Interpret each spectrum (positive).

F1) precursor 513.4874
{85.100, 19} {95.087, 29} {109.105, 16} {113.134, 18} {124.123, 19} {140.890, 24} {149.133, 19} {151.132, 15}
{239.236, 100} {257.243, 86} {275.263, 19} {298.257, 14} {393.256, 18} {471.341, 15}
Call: Best ion formula, uncertain: C32H65O4+. Much of the strong signal is not assigned to this ion. It comes off at 460 s.

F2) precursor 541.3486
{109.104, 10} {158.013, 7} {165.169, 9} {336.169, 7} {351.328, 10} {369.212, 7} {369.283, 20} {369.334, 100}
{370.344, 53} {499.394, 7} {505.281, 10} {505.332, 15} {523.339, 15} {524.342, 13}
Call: Likely the lipid LPG 20:0 (C26H53O9P, [M+H]+). It comes off at 459 s.
Peaks: 351.328 = C23H43O2+ | 369.334 = C23H45O3+ | 505.332 = C26H50O7P+ (loss of 2 H2O) | 523.339 = C26H52O8P+ (loss of H2O)

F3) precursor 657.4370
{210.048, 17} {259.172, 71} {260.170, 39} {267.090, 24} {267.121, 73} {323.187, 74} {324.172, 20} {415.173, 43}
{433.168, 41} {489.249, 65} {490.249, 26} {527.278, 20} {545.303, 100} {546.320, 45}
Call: Composition C39H61O8+; not identified further. This scan alone may not settle the call. It comes off at 447 s.

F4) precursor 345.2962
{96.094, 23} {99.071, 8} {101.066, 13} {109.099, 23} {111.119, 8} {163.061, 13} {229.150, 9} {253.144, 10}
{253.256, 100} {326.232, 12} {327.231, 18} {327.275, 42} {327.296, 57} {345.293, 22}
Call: Best ion formula, uncertain: C20H41O4+. This scan alone may not settle the call. Much of the strong signal is not assigned to this ion. It comes off at 453 s.

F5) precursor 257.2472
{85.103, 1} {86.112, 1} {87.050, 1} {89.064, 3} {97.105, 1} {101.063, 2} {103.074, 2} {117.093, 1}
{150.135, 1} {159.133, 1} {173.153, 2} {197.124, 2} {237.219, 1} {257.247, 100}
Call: Composition C16H33O2+; not identified further. It comes off at 458 s.

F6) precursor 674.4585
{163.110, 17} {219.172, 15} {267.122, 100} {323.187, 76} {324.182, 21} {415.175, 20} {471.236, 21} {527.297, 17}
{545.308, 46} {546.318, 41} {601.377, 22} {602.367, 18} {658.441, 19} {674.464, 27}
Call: Best ion formula, uncertain: C39H64NO8+. It comes off at 446 s.
Peaks: 163.110 = C11H15O+ | 219.172 = C15H23O+ | 267.122 = C14H19O5+ | 323.187 = C18H27O5+ | 324.182 = C17H26NO5+ | 545.308 = C31H45O8+ | 601.377 = C35H53O8+ (loss of C4H11N) | 602.367 = C34H52NO8+ (loss of C5H12) | 674.464 = C39H64NO8+ (precursor)

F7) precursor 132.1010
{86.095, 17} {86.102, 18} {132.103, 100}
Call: Composition C6H14NO2+; not identified further. This scan alone may not settle the call. It comes off at 456 s.

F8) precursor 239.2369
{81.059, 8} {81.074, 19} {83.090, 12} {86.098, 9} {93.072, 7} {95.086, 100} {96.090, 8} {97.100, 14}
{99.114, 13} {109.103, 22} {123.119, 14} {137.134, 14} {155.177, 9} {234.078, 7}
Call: [M+H-H2O]+ of C16H32O2; a weak lead is Palmitic acid, CCCCCCCCCCCCCCCC(=O)O or something close to it. Likely class: Fatty Acyls. This scan alone may not settle the call. It comes off at 460 s.
Possible structures for C16H32O2 [M+H-H2O]+ (probability): Palmitic acid, CCCCCCCCCCCCCCCC(=O)O, p=0.59 | not listed, p=0.41
Peaks: 95.086 = C7H11+ | 97.100 = C7H13+ | 109.103 = C8H13+ | 137.134 = C10H17+

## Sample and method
Organism: Staphylococcus hominis
Mass spectrometer: maXis
Preparation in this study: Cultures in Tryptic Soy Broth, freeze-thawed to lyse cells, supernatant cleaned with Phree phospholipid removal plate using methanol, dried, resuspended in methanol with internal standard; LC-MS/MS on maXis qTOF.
Material: bacterial culture supernatant extract
Medium: Tryptic Soy Broth
Setting: healthy human skin isolate
Extract: methanol
Title: Staphylococcus healthy skin isolates
